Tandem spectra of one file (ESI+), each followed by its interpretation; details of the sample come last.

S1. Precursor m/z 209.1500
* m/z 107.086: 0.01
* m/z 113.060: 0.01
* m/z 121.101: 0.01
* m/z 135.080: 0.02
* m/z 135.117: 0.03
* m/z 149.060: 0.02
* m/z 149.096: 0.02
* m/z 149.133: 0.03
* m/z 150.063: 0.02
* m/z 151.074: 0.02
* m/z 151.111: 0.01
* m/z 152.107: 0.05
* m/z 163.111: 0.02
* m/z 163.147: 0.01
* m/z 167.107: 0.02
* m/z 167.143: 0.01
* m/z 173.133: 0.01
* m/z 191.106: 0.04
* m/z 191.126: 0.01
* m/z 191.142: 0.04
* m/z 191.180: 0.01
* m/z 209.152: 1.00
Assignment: Fragments with one fitting formula: 135.117 C10H15+. No confident formula. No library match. Observed at 2.0 min.

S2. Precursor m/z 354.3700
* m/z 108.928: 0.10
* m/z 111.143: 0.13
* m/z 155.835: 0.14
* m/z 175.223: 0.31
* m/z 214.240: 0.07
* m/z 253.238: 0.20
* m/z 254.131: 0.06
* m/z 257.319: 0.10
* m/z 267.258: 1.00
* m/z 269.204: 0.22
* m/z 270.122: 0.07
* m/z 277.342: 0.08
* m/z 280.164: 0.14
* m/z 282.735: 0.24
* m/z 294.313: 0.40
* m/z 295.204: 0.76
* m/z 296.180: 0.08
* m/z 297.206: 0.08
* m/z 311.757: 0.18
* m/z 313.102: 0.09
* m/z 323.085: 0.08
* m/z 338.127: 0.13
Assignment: Reads as siloxane background ion. This scan alone may not settle the call. Observed at 2.2 min.

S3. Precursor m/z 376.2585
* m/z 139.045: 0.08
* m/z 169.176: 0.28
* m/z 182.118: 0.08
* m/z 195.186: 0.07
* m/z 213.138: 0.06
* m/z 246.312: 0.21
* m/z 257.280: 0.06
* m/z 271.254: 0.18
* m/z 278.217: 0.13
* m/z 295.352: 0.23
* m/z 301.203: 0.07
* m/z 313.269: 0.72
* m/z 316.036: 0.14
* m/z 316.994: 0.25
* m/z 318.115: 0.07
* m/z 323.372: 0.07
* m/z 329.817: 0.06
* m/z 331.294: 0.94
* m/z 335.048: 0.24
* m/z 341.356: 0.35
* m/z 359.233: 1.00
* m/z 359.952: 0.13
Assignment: Best ion formula, uncertain: C21H34N3O3+. Observed at 2.4 min.

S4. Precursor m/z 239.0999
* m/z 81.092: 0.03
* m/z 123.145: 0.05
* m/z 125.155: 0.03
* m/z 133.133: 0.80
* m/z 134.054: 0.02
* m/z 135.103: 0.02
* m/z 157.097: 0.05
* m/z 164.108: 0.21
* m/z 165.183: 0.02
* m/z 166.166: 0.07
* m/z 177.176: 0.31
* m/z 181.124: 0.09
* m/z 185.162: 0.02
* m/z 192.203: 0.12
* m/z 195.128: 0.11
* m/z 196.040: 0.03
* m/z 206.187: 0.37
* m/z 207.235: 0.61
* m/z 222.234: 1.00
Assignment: Fragments with one fitting formula: 164.108 C10H14NO+. No confident formula. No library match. Observed at 3.4 min.

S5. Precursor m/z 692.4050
* m/z 95.049: 0.04 [C6H7O+]
* m/z 99.044: 0.29 [C5H7O2+]
* m/z 111.044: 0.20 [C6H7O2+]
* m/z 113.059: 0.04
* m/z 117.091: 0.04
* m/z 125.059: 0.10 [C7H9O2+]
* m/z 129.054: 0.07 [C6H9O3+]
* m/z 131.070: 0.10 [C6H11O3+]
* m/z 133.086: 1.00 [C6H13O3+]
* m/z 137.059: 0.06 [C8H9O2+]
* m/z 155.070: 0.30 [C8H11O3+]
* m/z 173.080: 0.09 [C8H13O4+]
* m/z 175.096: 0.06 [C8H15O4+]
* m/z 177.112: 0.22 [C8H17O4+]
* m/z 195.122: 0.04 [C8H19O5+]
* m/z 199.096: 0.06 [C10H15O4+]
* m/z 239.148: 0.03
* m/z 243.122: 0.05 [C12H19O5+]
* m/z 261.133: 0.04 [C12H21O6+]
* m/z 287.148: 0.06 [C14H23O6+]
* m/z 305.160: 0.04
* m/z 331.175: 0.03
Assignment: Best ion formula, uncertain: C30H62NO16+. Observed at 3.8 min.

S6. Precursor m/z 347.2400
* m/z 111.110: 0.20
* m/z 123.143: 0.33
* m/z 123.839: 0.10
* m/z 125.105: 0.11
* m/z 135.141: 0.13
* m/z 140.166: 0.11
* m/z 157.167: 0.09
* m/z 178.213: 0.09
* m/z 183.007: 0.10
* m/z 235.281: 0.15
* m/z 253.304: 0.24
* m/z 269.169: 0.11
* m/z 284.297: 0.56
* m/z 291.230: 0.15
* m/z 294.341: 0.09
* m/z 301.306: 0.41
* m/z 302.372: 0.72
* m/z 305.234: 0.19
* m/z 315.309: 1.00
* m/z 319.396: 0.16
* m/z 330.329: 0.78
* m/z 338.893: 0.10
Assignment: No confident formula. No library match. Observed at 5.2 min.

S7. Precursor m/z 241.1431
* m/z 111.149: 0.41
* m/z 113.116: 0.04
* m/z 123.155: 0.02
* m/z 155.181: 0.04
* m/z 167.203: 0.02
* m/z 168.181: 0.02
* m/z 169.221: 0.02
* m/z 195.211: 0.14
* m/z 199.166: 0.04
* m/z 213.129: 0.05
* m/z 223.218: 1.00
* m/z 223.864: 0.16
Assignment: Best ion formula, uncertain: C13H21O4+. This scan alone may not settle the call. Much of the strong signal is not assigned to this ion. Observed at 5.6 min.

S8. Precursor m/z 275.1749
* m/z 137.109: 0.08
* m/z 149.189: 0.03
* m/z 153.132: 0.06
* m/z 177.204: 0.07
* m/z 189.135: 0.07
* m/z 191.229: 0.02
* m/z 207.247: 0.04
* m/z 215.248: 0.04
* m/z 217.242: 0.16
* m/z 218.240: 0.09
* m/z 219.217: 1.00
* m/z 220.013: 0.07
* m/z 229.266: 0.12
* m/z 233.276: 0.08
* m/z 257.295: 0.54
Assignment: Ion formula C16H23N2O2+; adduct and structure open. Another ion of the same compound would help confirm this. Much of the strong signal is not assigned to this ion. Observed at 7.9 min.

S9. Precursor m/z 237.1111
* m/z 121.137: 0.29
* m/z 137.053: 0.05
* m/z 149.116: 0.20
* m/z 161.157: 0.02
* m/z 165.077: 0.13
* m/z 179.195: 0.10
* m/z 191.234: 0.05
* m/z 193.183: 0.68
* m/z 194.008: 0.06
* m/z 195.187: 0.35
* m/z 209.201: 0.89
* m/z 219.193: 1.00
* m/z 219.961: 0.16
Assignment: Ion formula C13H17O4+; adduct and structure open. This scan alone may not settle the call. Much of the strong signal is not assigned to this ion. Observed at 8.3 min.

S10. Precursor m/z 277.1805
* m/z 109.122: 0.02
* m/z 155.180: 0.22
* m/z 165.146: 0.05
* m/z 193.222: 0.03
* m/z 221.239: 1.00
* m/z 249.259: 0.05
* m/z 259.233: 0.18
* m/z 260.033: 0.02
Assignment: Ion formula C17H25O3+; adduct and structure open. This scan alone may not settle the call. Much of the strong signal is not assigned to this ion. Observed at 11.2 min.

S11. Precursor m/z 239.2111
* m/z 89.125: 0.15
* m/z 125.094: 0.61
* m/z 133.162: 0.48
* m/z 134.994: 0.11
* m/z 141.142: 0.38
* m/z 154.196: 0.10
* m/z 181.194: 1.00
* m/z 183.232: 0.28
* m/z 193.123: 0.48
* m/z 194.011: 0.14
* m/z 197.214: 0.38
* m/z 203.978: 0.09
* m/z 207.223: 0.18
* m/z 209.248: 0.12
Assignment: Ion formula C14H27N2O+; adduct and structure open. This scan alone may not settle the call. Much of the strong signal is not assigned to this ion. Observed at 12.7 min.

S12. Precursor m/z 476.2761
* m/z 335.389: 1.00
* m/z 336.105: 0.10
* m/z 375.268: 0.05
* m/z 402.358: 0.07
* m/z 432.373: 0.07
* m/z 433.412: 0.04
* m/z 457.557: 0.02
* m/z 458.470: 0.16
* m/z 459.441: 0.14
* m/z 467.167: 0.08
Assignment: Best ion formula, uncertain: C23H43NO7P+. Much of the strong signal is not assigned to this ion. Observed at 15.8 min.

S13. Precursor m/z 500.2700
* m/z 95.085: 0.04
* m/z 120.966: 0.56
* m/z 145.997: 0.04 [C2H6NNaO3P+]
* m/z 164.008: 0.51 [C2H8NNaO4P+]
* m/z 195.002: 0.05 [C3H9NaO6P+]
* m/z 235.166: 0.05 [C13H24NaO2+]
* m/z 245.153: 0.03
* m/z 292.201: 0.09 [C14H31NO3P+]
* m/z 318.217: 0.03
* m/z 337.273: 1.00
* m/z 347.290: 0.03
* m/z 359.255: 0.17 [C21H36NaO3+]
* m/z 370.248: 0.06
* m/z 384.263: 0.05
* m/z 388.317: 0.03
* m/z 398.270: 0.08
* m/z 412.259: 0.05
* m/z 426.274: 0.03
* m/z 454.342: 0.07
* m/z 456.358: 0.03
* m/z 457.231: 0.45 [C21H39NaO7P+ (loss of C2H5N)]
* m/z 482.336: 0.05
Assignment: Probably LPE 18:2, C23H44NO7P, as [M+Na]+. Observed at 17.7 min.

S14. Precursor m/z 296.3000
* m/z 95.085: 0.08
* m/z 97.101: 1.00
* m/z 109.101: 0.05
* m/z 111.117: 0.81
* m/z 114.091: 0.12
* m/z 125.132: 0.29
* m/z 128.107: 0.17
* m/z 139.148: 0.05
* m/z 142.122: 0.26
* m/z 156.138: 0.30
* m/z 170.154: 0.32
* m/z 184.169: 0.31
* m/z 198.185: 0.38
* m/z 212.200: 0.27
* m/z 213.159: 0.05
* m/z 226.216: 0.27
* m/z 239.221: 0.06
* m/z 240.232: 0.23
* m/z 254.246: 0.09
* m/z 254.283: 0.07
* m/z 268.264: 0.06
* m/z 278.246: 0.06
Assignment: Fragments with one fitting formula: 95.085 C7H11+. No confident formula. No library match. Observed at 18.4 min.

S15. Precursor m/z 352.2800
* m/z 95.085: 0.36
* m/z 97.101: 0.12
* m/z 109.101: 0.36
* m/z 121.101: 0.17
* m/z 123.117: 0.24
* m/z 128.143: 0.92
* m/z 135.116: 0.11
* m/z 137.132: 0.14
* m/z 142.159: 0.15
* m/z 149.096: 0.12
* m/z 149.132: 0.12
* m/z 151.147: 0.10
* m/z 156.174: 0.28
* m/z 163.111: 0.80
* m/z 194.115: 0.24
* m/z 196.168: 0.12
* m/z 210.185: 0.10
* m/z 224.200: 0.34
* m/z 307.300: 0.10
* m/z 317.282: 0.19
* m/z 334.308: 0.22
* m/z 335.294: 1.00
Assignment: Fragments with one fitting formula: 156.174 C10H22N+, 151.147 C11H19+, 149.132 C11H17+, 142.159 C9H20N+, 137.132 C10H17+, 135.116 C10H15+, 128.143 C8H18N+, 123.117 C9H15+, 121.101 C9H13+, 109.101 C8H13+, 97.101 C7H13+, 95.085 C7H11+. No confident formula. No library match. Observed at 21.0 min.

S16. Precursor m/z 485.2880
* m/z 123.135: 0.05
* m/z 133.101: 1.00 [C10H13+]
* m/z 139.145: 0.04
* m/z 147.142: 0.08
* m/z 151.129: 0.04
* m/z 169.130: 0.17
* m/z 187.127: 0.08
* m/z 279.199: 0.05
* m/z 285.319: 0.05
* m/z 333.232: 0.17
* m/z 335.258: 0.08 [C21H35O3+]
* m/z 351.253: 0.43 [C21H35O4+]
* m/z 421.506: 0.05
* m/z 422.430: 0.05
* m/z 427.470: 0.04
* m/z 429.364: 0.05
* m/z 439.513: 0.06
* m/z 440.542: 0.06
* m/z 441.369: 0.08
* m/z 466.511: 0.08
* m/z 467.475: 0.33
* m/z 468.523: 0.06
Assignment: Likely CCCc1ccc(C2OC(C(O)CO)C3OC(c4ccc(CCC)cc4)OC(CCC)C3O2)cc1 (C29H40O6, [M+H]+). Observed at 21.5 min.
Structure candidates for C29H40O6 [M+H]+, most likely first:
CCCc1ccc(C2OC(C(O)CO)C3OC(c4ccc(CCC)cc4)OC(CCC)C3O2)cc1 73%
other 27%

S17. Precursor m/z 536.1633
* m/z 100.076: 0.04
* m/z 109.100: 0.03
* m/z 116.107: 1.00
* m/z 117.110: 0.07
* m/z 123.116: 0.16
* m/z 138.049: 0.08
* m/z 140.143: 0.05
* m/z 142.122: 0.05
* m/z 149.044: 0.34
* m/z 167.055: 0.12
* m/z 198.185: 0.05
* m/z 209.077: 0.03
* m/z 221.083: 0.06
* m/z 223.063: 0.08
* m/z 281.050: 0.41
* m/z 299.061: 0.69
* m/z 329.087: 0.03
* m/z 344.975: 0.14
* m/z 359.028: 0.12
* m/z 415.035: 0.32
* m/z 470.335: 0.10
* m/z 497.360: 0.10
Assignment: Fragments with one fitting formula: 140.143 C9H18N+, 123.116 C9H15+. No confident formula. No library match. Observed at 21.9 min.

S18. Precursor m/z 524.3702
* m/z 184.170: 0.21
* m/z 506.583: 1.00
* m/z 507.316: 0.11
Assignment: Best ion formula, uncertain: C26H55NO7P+. Much of the strong signal is not assigned to this ion. Observed at 24.5 min.

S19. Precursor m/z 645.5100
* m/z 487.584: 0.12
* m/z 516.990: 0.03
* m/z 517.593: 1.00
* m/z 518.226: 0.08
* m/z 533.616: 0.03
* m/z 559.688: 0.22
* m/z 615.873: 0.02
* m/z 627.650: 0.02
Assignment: Reads as inorganic or metal-containing ion. This scan alone may not settle the call. Observed at 24.9 min.

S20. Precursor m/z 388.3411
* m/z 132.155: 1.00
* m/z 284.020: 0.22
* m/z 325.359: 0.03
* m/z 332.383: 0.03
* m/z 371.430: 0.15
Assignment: Best ion formula, uncertain: C22H46NO4+. Much of the strong signal is not assigned to this ion. Observed at 27.0 min.

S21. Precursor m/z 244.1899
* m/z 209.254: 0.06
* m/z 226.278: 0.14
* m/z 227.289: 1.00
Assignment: Best ion formula, uncertain: C13H26NO3+. Much of the strong signal is not assigned to this ion. Observed at 27.7 min.

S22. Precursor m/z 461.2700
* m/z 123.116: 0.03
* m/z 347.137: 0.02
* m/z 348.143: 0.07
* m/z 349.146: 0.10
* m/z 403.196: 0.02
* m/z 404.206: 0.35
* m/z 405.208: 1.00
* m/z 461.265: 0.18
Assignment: Neutral losses: C4H8 to 405.208. Formula candidates: C23H41O9+, score 0.13. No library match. Observed at 28.2 min.

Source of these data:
Organism: Homo sapiens
Instrument: LTQ Orbitrap Velos
Run details: material: primary human airway epithelial cells; method: lipidomics LC-MS/MS positive mode, HSS T3 column, LTQ Orbitrap Velos; treatment: icMERS-CoV infection; time: 12 h
Title: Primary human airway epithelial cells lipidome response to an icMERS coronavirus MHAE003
